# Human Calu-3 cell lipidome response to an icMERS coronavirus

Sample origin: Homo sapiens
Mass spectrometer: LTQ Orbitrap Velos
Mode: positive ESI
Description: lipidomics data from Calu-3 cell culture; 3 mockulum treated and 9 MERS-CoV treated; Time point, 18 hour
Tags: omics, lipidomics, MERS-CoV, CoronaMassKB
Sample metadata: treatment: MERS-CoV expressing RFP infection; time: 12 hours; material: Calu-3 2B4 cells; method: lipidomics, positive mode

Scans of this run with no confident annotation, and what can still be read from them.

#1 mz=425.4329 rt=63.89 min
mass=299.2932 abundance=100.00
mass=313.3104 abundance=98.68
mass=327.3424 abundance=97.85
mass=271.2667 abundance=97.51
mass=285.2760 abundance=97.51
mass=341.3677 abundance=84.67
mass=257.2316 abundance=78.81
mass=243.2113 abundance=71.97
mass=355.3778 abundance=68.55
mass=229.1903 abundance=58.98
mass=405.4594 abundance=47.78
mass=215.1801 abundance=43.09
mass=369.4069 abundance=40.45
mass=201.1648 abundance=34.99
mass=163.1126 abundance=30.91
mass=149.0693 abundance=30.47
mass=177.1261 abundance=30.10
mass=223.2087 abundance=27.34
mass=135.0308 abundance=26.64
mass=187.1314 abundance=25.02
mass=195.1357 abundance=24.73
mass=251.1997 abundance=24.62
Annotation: Likely formula C28H56O2 ([M+H]+, ion C28H57O2+). Much of the strong signal is not assigned to this ion.

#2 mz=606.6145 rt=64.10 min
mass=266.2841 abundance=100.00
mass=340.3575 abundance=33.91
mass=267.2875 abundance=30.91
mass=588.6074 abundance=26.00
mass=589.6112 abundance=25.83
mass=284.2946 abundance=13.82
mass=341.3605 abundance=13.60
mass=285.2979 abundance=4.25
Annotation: Likely formula C40H79NO2 ([M+H]+, ion C40H80NO2+). (p = 0.89).
Peak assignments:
- 266.2841: C18H36N+
- 284.2946: C18H38NO+
- 340.3575: C22H46NO+
- 588.6074: C40H78NO+ (H2O lost)
Possible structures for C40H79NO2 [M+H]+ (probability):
- N-[(E,2S,3R)-3-hydroxyoctadec-4-en-2-yl]docosanamide, CCCCCCCCCCCCCC=CC(O)C(C)NC(=O)CCCCCCCCCCCCCCCCCCCCC, p=0.30
- not listed, p=0.70

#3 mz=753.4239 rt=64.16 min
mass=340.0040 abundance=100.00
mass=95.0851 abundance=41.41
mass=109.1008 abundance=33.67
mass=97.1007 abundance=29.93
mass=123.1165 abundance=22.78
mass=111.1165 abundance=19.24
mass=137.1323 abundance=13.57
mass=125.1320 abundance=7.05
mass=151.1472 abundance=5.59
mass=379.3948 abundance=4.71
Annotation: Fragments with one fitting formula: 137.1323 C10H17+, 125.1320 C9H17+, 123.1165 C9H15+, 111.1165 C8H15+, 109.1008 C8H13+, 97.1007 C7H13+, 95.0851 C7H11+.

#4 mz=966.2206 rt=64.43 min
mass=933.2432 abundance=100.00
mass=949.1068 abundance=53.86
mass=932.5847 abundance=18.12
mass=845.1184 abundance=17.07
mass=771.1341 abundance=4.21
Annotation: Reads as siloxane background ion. This scan alone may not settle the call. (p = 0.93)

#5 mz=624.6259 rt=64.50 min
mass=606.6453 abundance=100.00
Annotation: Best ion formula, uncertain: C40H82NO3+. Much of the strong signal is not assigned to this ion.

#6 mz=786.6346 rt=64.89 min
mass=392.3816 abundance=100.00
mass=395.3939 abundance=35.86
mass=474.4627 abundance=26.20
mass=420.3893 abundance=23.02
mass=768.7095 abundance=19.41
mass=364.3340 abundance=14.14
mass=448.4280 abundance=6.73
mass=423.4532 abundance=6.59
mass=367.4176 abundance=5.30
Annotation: Composition C45H89NO7P+; not identified further. This scan alone may not settle the call. Much of the strong signal is not assigned to this ion.

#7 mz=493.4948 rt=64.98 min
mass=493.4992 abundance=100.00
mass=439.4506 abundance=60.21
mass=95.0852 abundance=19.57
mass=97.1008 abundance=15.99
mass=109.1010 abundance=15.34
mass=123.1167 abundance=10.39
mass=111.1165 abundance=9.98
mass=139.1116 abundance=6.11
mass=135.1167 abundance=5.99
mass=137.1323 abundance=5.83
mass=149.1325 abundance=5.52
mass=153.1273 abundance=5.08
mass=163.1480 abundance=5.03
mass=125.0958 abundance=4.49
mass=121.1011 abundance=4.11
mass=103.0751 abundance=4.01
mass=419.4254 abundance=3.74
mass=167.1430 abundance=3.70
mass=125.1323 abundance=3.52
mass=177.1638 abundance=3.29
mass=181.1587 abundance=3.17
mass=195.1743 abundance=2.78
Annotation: Best ion formula, uncertain: C33H65O2+. This scan alone may not settle the call. (p = 0.74).
Peak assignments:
- 95.0852: C7H11+
- 97.1008: C7H13+
- 103.0751: C5H11O2+
- 109.1010: C8H13+
- 111.1165: C8H15+
- 121.1011: C9H13+
- 123.1167: C9H15+
- 125.0958: C8H13O+
- 125.1323: C9H17+
- 135.1167: C10H15+
- 137.1323: C10H17+
- 139.1116: C9H15O+
- 149.1325: C11H17+
- 153.1273: C10H17O+
- 163.1480: C12H19+
- 167.1430: C11H19O+
- 177.1638: C13H21+
- 181.1587: C12H21O+
- 195.1743: C13H23O+
- 419.4254: C29H55O+ (C4H10O lost)
- 439.4506: C29H59O2+ (C4H6 lost)
- 493.4992: precursor

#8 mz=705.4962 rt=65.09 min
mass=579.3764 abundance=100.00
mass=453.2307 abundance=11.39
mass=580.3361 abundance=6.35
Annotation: Best ion formula, uncertain: C45H70O4P+. This scan alone may not settle the call. Much of the strong signal is not assigned to this ion.

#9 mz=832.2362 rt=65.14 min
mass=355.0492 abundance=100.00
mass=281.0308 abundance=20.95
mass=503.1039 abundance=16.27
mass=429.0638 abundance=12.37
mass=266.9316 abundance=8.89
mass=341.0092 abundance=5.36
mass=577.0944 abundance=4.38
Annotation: Reads as siloxane background ion. This scan alone may not settle the call. (p = 0.93)

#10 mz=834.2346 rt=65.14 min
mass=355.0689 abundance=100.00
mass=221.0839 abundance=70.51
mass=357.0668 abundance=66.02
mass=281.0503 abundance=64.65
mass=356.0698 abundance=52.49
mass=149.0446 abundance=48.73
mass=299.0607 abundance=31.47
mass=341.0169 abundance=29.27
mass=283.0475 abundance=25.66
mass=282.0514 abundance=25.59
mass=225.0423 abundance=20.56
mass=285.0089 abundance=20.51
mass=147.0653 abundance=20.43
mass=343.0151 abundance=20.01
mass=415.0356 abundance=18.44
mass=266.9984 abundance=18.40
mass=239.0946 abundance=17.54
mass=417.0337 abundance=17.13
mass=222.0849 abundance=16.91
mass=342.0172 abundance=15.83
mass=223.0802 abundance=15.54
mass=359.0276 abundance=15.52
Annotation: Fragments with one fitting formula: 149.0446 C5H9O5+, 147.0653 C6H11O4+.

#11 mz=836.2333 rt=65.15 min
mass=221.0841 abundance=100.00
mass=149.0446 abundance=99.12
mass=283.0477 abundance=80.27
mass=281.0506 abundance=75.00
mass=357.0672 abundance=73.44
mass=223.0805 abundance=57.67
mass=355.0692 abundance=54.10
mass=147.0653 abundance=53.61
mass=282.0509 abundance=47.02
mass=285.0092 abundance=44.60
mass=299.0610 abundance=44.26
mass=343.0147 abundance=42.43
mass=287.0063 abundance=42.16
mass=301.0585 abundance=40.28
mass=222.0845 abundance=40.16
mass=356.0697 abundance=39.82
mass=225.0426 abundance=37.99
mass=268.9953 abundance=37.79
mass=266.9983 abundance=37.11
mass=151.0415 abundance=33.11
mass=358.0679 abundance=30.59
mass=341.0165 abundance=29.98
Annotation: Fragments with one fitting formula: 149.0446 C5H9O5+, 147.0653 C6H11O4+.

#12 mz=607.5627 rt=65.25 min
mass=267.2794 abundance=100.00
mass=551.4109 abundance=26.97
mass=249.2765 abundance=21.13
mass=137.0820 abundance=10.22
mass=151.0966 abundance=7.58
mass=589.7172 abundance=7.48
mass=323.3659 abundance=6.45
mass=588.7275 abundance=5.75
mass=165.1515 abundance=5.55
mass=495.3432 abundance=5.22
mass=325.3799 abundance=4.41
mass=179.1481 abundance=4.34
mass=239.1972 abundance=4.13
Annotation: Best ion formula, uncertain: C39H75O4+. This scan alone may not settle the call.

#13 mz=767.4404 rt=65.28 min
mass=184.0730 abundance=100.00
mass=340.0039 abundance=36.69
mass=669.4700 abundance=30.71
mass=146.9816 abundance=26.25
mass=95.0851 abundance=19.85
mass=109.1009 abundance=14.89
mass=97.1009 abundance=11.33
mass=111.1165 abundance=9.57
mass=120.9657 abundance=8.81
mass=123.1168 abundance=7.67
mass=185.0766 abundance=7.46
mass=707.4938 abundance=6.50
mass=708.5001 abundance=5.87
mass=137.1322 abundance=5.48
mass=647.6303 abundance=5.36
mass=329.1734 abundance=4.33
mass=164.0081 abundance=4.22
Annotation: Fragments with one fitting formula: 137.1322 C10H17+, 123.1168 C9H15+, 111.1165 C8H15+, 109.1009 C8H13+, 97.1009 C7H13+, 95.0851 C7H11+.

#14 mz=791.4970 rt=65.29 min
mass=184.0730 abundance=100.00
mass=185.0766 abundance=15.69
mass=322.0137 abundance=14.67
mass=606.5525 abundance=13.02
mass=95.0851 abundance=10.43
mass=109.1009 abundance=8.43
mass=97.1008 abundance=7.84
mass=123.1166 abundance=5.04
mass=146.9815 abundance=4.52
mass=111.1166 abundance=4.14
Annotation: Fragments with one fitting formula: 123.1166 C9H15+, 109.1009 C8H13+, 97.1008 C7H13+, 95.0851 C7H11+.

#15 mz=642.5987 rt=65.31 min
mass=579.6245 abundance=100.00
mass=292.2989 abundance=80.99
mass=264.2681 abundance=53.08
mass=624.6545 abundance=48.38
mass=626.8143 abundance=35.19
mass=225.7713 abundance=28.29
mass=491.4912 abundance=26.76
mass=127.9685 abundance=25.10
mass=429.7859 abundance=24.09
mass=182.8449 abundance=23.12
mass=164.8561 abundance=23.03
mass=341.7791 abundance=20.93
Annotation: Best ion formula, uncertain: C39H80NO5+. This scan alone may not settle the call.
